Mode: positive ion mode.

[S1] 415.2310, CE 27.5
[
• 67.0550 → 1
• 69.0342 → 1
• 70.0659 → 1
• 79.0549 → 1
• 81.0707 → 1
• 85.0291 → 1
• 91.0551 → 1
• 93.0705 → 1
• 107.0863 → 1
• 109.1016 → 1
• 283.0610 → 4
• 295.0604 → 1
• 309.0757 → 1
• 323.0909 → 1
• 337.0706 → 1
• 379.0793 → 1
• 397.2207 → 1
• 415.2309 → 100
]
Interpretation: Losses from the precursor: H2O to 397.2207. Small ions: 109.1016 C8H13+, 93.0705 C7H9+. No confident formula. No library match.

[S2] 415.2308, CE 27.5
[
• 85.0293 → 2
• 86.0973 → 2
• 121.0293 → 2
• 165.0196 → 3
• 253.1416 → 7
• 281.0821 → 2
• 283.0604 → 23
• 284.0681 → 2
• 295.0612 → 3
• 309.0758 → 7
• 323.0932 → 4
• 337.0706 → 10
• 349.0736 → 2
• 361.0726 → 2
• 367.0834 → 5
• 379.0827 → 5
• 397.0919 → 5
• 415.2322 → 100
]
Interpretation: No confident formula. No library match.

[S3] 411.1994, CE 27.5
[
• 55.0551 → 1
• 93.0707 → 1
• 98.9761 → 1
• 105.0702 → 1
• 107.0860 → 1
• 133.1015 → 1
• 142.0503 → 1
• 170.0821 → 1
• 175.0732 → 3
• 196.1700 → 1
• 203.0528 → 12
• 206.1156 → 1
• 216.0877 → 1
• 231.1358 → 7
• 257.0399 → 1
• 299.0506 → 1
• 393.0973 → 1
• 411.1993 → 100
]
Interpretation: Best ion formula, uncertain: C19H32NaO8+.
Peaks: 55.0551 C4H7+ | 93.0707 C7H9+ | 105.0702 C8H9+ | 107.0860 C8H11+ | 133.1015 C10H13+ | 175.0732 C9H12NaO2+ | 203.0528 C6H12NaO6+ | 231.1358 C13H20NaO2+ | 411.1993 precursor

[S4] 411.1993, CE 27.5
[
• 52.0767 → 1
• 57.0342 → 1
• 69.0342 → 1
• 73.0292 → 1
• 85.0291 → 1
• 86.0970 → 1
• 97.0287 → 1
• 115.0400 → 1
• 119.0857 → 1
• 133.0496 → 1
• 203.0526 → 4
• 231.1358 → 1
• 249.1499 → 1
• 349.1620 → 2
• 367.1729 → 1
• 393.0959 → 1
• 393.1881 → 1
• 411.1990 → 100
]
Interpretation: Losses from the precursor: H2O to 393.1881, C6H12O6 to 231.1358. Small ions: 133.0496 C5H9O4+, 119.0857 C9H11+, 97.0287 C5H5O2+, 86.0970 C5H12N+. No confident formula. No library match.

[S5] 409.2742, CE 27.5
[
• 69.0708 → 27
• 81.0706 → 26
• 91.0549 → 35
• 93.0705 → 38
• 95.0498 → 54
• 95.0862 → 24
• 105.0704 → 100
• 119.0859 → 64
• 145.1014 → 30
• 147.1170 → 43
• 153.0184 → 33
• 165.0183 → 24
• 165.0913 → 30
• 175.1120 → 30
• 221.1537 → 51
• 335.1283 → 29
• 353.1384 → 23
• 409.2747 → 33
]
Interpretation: Ion C27H37O3+, likely [M+H]+ of C27H36O3; structure open.
Peaks: 69.0708 C5H9+ | 81.0706 C6H9+ | 91.0549 C7H7+ | 93.0705 C7H9+ | 95.0498 C6H7O+ | 95.0862 C7H11+ | 105.0704 C8H9+ | 119.0859 C9H11+ | 145.1014 C11H13+ | 147.1170 C11H15+ | 165.0913 C10H13O2+ | 175.1120 C12H15O+ | 221.1537 C14H21O2+ | 409.2747 precursor
Structure candidates for C27H36O3 [M+H]+, most likely first: Apo-10'-violaxanthal, CC(C=CC=O)=CC=CC=C(C)C=CC=C(C)C=CC12OC1(C)CC(O)CC2(C)C: 0.22 | CC(C=CC=O)=CC=CC=C(C)C=CC=C(C)C1C=C2C(C)(C)CC(O)CC2(C)O1 (in silico): 0.05 | CC(=O)CCCC(C)(C)C(=O)C=CC(C)=CC=CC(C)=CC=CC=C(C)C=CC=O: 0.03 | none of these: 0.70

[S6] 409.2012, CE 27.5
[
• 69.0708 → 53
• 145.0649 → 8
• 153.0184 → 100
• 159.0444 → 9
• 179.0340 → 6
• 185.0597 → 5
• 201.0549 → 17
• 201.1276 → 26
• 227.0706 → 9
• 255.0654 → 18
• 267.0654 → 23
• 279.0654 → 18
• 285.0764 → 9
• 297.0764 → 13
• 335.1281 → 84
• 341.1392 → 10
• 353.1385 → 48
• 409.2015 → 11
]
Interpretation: [M+H]+ of C25H28O5; a weak lead is Abyssinone V, CC(C)=CCc1cc(C2CC(=O)c3c(O)cc(O)cc3O2)cc(CC=C(C)C)c1O or something close to it.
Peaks: 69.0708 C5H9+ | 145.0649 C10H9O+ | 153.0184 C7H5O4+ | 159.0444 C10H7O2+ | 179.0340 C9H7O4+ | 185.0597 C12H9O2+ | 201.0549 C12H9O3+ | 201.1276 C14H17O+ | 227.0706 C14H11O3+ | 255.0654 C15H11O4+ | 267.0654 C16H11O4+ | 279.0654 C17H11O4+ | 285.0764 C16H13O5+ | 297.0764 C17H13O5+ | 335.1281 C21H19O4+ | 341.1392 C20H21O5+ | 353.1385 C21H21O5+ | 409.2015 precursor
Structure candidates for C25H28O5 [M+H]+, most likely first: Abyssinone V, CC(C)=CCc1cc(C2CC(=O)c3c(O)cc(O)cc3O2)cc(CC=C(C)C)c1O: 0.36 | CC(C)=CCc1cc(C2CC(=O)c3c(O)cc(O)cc3O2)cc2c1OC(C)(C)CC2: 0.05 | none of these: 0.59

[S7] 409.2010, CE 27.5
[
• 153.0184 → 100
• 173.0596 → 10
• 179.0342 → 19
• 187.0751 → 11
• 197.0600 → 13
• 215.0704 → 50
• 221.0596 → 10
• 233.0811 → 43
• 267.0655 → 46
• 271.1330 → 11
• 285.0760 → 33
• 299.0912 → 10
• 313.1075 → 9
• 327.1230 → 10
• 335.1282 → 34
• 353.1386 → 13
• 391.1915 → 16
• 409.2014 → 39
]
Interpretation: [M+H]+ of C25H28O5; a weak lead is CC(C)=CCCC(C)=CCc1cc(C2CC(=O)c3c(O)cc(O)cc3O2)ccc1O or something close to it.
Peaks: 153.0184 C7H5O4+ | 173.0596 C11H9O2+ | 179.0342 C9H7O4+ | 187.0751 C12H11O2+ | 197.0600 C13H9O2+ | 215.0704 C13H11O3+ | 221.0596 C15H9O2+ | 233.0811 C13H13O4+ | 267.0655 C16H11O4+ | 271.1330 C17H19O3+ | 285.0760 C16H13O5+ | 299.0912 C17H15O5+ | 313.1075 C18H17O5+ | 327.1230 C19H19O5+ | 335.1282 C21H19O4+ | 353.1386 C21H21O5+ | 391.1915 C25H27O4+ | 409.2014 precursor
Structure candidates for C25H28O5 [M+H]+, most likely first: CC(C)=CCCC(C)=CCc1cc(C2CC(=O)c3c(O)cc(O)cc3O2)ccc1O: 0.28 | CC(C)=CCCC=C(C)Cc1cc(C2CC(=O)c3c(O)cc(O)cc3O2)ccc1O: 0.10 | Abyssinone V, CC(C)=CCc1cc(C2CC(=O)c3c(O)cc(O)cc3O2)cc(CC=C(C)C)c1O: 0.07 | none of these: 0.55

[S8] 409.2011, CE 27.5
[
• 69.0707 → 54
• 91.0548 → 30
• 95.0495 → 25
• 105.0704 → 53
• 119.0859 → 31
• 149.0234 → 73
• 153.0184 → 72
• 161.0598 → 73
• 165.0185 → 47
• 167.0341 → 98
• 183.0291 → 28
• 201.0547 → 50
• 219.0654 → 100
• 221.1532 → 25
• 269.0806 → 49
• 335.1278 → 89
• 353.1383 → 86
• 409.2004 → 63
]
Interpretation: Losses from the precursor: C4H8 to 353.1383. Tentative formulas, best first: C25H29O5+, score 0.90. If C25H29O5+: fragments: 353.1383 C21H21O5+, 335.1278 C21H19O4+, 269.0806 C16H13O4+, 221.1532 C14H21O2+, 219.0654 C12H11O4+, 201.0547 C12H9O3+, 183.0291 C8H7O5+, 167.0341 C8H7O4+, 165.0185 C8H5O4+, 161.0598 C10H9O2+, 153.0184 C7H5O4+, 149.0234 C8H5O3+, 119.0859 C9H11+, 105.0704 C8H9+, 95.0495 C6H7O+, 91.0548 C7H7+, 69.0707 C5H9+. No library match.

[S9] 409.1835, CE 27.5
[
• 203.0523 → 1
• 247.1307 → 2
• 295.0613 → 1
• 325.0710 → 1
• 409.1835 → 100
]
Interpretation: Ion C19H30NaO8+, likely [M+Na]+ of C19H30O8; structure open.
Peaks: 203.0523 C6H12NaO6+ | 247.1307 C13H20NaO3+ | 409.1835 precursor
Structure candidates for C19H30O8 [M+Na]+, most likely first: CC(=O)C=C(O)C1=C(C)CC(OC2OC(CO)C(O)C(O)C2O)CC1(C)C: 0.14 | CC1=C(O)C(=O)CC(C)(C)C1C=CC(C)OC1OC(CO)C(O)C(O)C1O: 0.08 | CC(=O)CCC1C(C)=CC(=O)CC1(C)COC1OC(CO)C(O)C(O)C1O: 0.04 | none of these: 0.74

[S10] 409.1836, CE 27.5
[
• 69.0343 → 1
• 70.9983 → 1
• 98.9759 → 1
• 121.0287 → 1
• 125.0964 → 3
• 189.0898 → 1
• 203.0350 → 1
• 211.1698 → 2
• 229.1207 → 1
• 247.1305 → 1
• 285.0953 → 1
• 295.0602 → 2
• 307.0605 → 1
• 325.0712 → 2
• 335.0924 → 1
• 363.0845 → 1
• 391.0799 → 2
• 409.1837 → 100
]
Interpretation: Best ion formula, uncertain: C19H30NaO8+.
Peaks: 69.0343 C4H5O+ | 121.0287 C7H5O2+ | 125.0964 C8H13O+ | 189.0898 C10H14NaO2+ | 203.0350 C11H7O4+ | 211.1698 C13H23O2+ | 229.1207 C13H18NaO2+ | 247.1305 C13H20NaO3+ | 285.0953 C11H18NaO7+ | 409.1837 precursor

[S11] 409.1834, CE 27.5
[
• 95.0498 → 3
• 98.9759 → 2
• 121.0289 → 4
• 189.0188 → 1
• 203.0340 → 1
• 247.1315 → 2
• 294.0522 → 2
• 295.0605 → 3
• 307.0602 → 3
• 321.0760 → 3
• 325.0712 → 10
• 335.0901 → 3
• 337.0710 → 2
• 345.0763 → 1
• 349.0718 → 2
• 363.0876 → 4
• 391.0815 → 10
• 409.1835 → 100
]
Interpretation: Best ion formula, uncertain: C19H30NaO8+.

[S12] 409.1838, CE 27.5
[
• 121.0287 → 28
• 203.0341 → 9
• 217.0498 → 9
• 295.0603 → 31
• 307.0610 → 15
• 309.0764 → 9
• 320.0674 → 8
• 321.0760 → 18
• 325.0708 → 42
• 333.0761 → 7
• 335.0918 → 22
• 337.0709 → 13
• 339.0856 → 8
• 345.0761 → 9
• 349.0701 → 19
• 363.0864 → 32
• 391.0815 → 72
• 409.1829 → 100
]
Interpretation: Best ion formula, uncertain: C19H30NaO8+. Much of the strong signal is not assigned to this ion.

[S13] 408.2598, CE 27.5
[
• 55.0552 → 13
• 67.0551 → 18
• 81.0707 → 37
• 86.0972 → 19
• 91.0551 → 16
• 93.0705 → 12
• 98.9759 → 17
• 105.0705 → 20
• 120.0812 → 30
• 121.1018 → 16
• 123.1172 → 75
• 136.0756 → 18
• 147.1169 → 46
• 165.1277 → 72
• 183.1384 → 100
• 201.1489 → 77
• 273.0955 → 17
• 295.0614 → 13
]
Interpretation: Best ion formula, uncertain: C19H38NO8+. The call may need more than this one scan.
Peaks: 55.0552 C4H7+ | 67.0551 C5H7+ | 81.0707 C6H9+ | 91.0551 C7H7+ | 93.0705 C7H9+ | 105.0705 C8H9+ | 121.1018 C9H13+ | 123.1172 C9H15+ | 147.1169 C11H15+ | 165.1277 C11H17O+ | 183.1384 C11H19O2+ | 201.1489 C11H21O3+

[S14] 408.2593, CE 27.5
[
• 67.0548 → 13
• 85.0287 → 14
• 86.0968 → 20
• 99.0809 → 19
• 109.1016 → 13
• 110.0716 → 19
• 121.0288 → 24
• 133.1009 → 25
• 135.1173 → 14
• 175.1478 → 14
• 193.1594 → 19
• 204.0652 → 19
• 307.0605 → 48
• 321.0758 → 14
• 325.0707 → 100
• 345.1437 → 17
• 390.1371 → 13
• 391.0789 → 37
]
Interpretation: Small ions: 135.1173 C10H15+, 133.1009 C10H13+, 110.0716 C5H8N3+, 109.1016 C8H13+, 99.0809 C6H11O+, 86.0968 C5H12N+, 85.0287 C4H5O2+, 67.0548 C5H7+. Commonly read as 110.0716 (histidine immonium), 86.0968 (leucine or isoleucine immonium), though other structures fit. No confident formula. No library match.

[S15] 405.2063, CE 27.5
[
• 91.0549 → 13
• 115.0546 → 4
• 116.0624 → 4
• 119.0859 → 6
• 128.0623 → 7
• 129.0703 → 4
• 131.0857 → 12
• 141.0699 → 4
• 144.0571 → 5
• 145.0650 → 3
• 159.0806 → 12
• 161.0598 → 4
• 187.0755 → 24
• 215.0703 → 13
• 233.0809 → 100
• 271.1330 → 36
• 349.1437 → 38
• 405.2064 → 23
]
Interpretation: [M+H]+ of C26H28O4; a weak lead is COc1ccc(C=CC(=O)c2cc(CC=C(C)C)c3c(c2O)C=CC(C)(C)O3)cc1 or something close to it.
Peaks: 91.0549 C7H7+ | 119.0859 C9H11+ | 131.0857 C10H11+ | 141.0699 C11H9+ | 159.0806 C11H11O+ | 161.0598 C10H9O2+ | 187.0755 C12H11O2+ | 215.0703 C13H11O3+ | 233.0809 C13H13O4+ | 271.1330 C17H19O3+ | 349.1437 C22H21O4+ | 405.2064 precursor
Structure candidates for C26H28O4 [M+H]+, most likely first: COc1ccc(C=CC(=O)c2cc(CC=C(C)C)c3c(c2O)C=CC(C)(C)O3)cc1: 0.11 | COc1ccc(C=CC(=O)c2cc3c(c(CC=C(C)C)c2O)OC(C)(C)C=C3)cc1 (in silico): 0.03 | none of these: 0.86

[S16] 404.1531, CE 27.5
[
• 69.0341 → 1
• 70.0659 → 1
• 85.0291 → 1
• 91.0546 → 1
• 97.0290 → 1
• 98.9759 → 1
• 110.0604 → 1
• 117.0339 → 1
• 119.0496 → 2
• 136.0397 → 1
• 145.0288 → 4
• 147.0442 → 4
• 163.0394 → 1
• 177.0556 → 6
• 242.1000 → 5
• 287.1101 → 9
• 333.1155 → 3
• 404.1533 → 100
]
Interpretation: Losses from the precursor: C6H10O5 to 242.1000. Small ions: 110.0604 C6H8NO+, 97.0290 C5H5O2+, 91.0546 C7H7+. Tentative formulas, best first: C15H27NNaO10+, score 0.45. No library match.

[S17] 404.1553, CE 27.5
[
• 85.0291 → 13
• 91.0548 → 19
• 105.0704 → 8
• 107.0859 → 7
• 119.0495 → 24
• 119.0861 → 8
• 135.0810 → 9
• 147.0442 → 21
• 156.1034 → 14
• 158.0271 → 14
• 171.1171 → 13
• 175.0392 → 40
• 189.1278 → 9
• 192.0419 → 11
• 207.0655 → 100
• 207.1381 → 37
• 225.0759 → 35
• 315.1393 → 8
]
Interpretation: [M+NH4]+ of C17H22O10; a weak lead is Sinapic acid O-glucoside, COc1cc(C=CC(=O)O)cc(OC)c1OC1OC(CO)C(O)C(O)C1O or something close to it.
Peaks: 85.0291 C4H5O2+ | 91.0548 C7H7+ | 105.0704 C8H9+ | 107.0859 C8H11+ | 119.0495 C8H7O+ | 119.0861 C9H11+ | 135.0810 C9H11O+ | 147.0442 C9H7O2+ | 171.1171 C13H15+ | 175.0392 C10H7O3+ | 189.1278 C13H17O+ | 192.0419 C10H8O4+• | 207.0655 C11H11O4+ | 207.1381 C13H19O2+ | 225.0759 C11H13O5+
Structure candidates for C17H22O10 [M+NH4]+, most likely first: Sinapic acid O-glucoside, COc1cc(C=CC(=O)O)cc(OC)c1OC1OC(CO)C(O)C(O)C1O: 0.38 | Sinapoylhexoside, COc1cc(C=CC(=O)OC2OC(CO)C(O)C(O)C2O)cc(OC)c1O: 0.17 | none of these: 0.45

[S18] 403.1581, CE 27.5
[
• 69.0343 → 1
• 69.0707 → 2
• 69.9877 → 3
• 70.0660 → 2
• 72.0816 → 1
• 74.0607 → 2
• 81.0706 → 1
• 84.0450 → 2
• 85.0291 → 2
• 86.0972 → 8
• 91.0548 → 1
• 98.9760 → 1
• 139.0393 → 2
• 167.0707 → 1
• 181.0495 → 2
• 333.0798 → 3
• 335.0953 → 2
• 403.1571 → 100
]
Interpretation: Losses from the precursor: C5H8 to 335.0953. Small ions: 167.0707 C9H11O3+, 139.0393 C7H7O3+, 91.0548 C7H7+, 84.0450 C4H6NO+. Commonly read as 84.0450 (glutamate or glutamine fragment), though other structures fit. No confident formula. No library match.

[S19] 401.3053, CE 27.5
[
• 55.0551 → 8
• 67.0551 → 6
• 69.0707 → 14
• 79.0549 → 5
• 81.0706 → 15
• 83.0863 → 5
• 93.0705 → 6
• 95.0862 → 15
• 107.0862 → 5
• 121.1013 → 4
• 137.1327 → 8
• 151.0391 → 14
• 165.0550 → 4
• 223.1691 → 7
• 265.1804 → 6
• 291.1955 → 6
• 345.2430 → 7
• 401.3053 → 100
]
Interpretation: Ion C26H41O3+, likely [M+H]+ of C26H40O3; structure open.
Peaks: 55.0551 C4H7+ | 67.0551 C5H7+ | 69.0707 C5H9+ | 79.0549 C6H7+ | 81.0706 C6H9+ | 83.0863 C6H11+ | 93.0705 C7H9+ | 95.0862 C7H11+ | 107.0862 C8H11+ | 121.1013 C9H13+ | 137.1327 C10H17+ | 151.0391 C8H7O3+ | 165.0550 C9H9O3+ | 223.1691 C14H23O2+ | 265.1804 C16H25O3+ | 291.1955 C18H27O3+ | 345.2430 C22H33O3+ | 401.3053 precursor

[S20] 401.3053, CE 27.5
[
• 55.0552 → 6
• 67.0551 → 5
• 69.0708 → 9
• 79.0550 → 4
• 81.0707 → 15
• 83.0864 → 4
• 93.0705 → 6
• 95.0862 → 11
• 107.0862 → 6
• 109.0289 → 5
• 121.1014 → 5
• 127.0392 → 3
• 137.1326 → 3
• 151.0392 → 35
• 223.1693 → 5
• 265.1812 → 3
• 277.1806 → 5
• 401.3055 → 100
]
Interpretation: Ion C26H41O3+, likely [M+H]+ of C26H40O3; structure open.
Peaks: 55.0552 C4H7+ | 67.0551 C5H7+ | 69.0708 C5H9+ | 79.0550 C6H7+ | 81.0707 C6H9+ | 83.0864 C6H11+ | 93.0705 C7H9+ | 95.0862 C7H11+ | 107.0862 C8H11+ | 109.0289 C6H5O2+ | 121.1014 C9H13+ | 127.0392 C6H7O3+ | 137.1326 C10H17+ | 151.0392 C8H7O3+ | 223.1693 C14H23O2+ | 265.1812 C16H25O3+ | 277.1806 C17H25O3+ | 401.3055 precursor

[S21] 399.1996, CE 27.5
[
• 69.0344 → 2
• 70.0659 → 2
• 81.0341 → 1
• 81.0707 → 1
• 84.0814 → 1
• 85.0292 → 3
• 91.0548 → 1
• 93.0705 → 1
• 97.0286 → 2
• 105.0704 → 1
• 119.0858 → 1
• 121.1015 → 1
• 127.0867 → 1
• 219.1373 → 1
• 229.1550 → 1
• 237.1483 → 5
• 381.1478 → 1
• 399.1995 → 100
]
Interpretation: Losses from the precursor: C6H12O6 to 219.1373. Small ions: 127.0867 C6H11N2O+, 121.1015 C9H13+, 119.0858 C9H11+, 105.0704 C8H9+, 97.0286 C5H5O2+, 93.0705 C7H9+, 91.0548 C7H7+. Commonly read as 91.0548 (benzyl or tropylium), though other structures fit. No confident formula. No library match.

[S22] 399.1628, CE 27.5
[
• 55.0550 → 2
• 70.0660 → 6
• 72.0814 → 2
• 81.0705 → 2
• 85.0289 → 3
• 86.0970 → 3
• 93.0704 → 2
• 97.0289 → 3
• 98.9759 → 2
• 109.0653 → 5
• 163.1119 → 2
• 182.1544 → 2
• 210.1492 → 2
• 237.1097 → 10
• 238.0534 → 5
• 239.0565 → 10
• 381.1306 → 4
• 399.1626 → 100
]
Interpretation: Losses from the precursor: C6H10O5 to 237.1097. Small ions: 163.1119 C11H15O+, 109.0653 C7H9O+, 97.0289 C5H5O2+, 93.0704 C7H9+, 86.0970 C5H12N+, 85.0289 C4H5O2+. Commonly read as 86.0970 (leucine or isoleucine immonium), though other structures fit. No confident formula. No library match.

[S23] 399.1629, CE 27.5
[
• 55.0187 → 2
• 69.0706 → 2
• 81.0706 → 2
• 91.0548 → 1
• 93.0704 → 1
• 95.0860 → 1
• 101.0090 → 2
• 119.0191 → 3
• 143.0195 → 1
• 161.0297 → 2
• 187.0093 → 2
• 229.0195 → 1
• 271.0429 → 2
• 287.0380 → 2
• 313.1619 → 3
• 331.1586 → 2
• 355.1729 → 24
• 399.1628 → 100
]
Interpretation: Ion C17H28NaO9+, likely [M+Na]+ of C17H28O9; structure open.
Peaks: 55.0187 C3H3O+ | 69.0706 C5H9+ | 81.0706 C6H9+ | 91.0548 C7H7+ | 93.0704 C7H9+ | 95.0860 C7H11+ | 143.0195 C2H7O7+ | 187.0093 C3H7O9+ | 271.0429 C9H12NaO8+ | 287.0380 C9H12NaO9+ | 313.1619 C14H26NaO6+ | 355.1729 C16H28NaO7+ | 399.1628 precursor

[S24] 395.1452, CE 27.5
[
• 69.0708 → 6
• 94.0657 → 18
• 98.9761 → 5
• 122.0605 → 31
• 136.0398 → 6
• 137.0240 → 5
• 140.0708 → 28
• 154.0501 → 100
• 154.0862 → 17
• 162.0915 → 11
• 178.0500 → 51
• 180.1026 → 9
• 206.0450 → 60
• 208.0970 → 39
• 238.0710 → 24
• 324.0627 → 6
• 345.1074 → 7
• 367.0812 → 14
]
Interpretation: Best ion formula, uncertain: C18H23N2O8+.
Peaks: 69.0708 C5H9+ | 94.0657 C6H8N+ | 122.0605 C7H8NO+ | 136.0398 C7H6NO2+ | 137.0240 C7H5O3+ | 140.0708 C7H10NO2+ | 154.0501 C7H8NO3+ | 154.0862 C8H12NO2+ | 162.0915 C10H12NO+ | 178.0500 C9H8NO3+ | 180.1026 C10H14NO2+ | 206.0450 C10H8NO4+ | 208.0970 C11H14NO3+ | 238.0710 C11H12NO5+

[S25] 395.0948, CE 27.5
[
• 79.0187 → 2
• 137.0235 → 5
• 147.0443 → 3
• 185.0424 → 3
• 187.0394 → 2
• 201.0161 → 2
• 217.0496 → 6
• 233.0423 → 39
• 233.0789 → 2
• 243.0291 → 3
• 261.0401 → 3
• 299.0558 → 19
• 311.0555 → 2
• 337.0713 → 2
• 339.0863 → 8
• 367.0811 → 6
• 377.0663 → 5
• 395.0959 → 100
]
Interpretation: Best ion formula, uncertain: C16H20NaO10+.
Peaks: 79.0187 C5H3O+ | 137.0235 C7H5O3+ | 147.0443 C9H7O2+ | 185.0424 C6H10NaO5+ | 187.0394 C11H7O3+ | 201.0161 C9H6NaO4+ | 217.0496 C12H9O4+ | 233.0423 C10H10NaO5+ | 233.0789 C11H14NaO4+ | 243.0291 C13H7O5+ | 261.0401 C13H9O6+ | 299.0558 C16H11O6+ | 395.0959 precursor

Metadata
Source given for the study: Rhynchosia volubilis
MS platform: Q Exactive
Dataset: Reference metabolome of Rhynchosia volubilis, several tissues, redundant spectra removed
